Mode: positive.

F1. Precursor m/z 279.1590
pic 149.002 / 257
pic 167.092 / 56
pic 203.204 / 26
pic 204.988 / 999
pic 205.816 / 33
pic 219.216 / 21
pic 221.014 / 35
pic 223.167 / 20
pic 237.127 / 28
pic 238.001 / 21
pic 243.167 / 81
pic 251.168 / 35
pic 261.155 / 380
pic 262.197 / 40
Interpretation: Composition C16H23O4+; not identified further. This scan alone may not settle the call. Some main peaks are unassigned, so the spectrum may be mixed. Eluted at 955 s.

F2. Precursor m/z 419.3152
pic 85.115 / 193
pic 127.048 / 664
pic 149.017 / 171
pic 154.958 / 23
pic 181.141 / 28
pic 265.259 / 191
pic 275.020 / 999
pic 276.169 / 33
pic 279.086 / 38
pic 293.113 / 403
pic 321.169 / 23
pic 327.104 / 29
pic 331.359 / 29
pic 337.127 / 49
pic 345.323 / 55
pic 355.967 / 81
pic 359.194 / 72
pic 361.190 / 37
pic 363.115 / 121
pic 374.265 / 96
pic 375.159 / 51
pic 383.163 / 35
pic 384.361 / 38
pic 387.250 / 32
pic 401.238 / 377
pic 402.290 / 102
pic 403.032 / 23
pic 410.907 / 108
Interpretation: Composition C26H43O4+; not identified further. This scan alone may not settle the call. Some main peaks are unassigned, so the spectrum may be mixed. Eluted at 956 s.

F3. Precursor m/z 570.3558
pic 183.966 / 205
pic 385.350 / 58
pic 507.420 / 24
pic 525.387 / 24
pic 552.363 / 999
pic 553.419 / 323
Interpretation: Composition C30H53NO7P+; not identified further. This scan alone may not settle the call. Some main peaks are unassigned, so the spectrum may be mixed. Eluted at 960 s.

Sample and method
Organism or sample type: Mus musculus
MS platform: LTQ Orbitrap Velos Pro
This injection: method: lipidomics LC-MS/MS positive mode, LTQ Orbitrap Velos Pro; time: 4 days; material: lung
Data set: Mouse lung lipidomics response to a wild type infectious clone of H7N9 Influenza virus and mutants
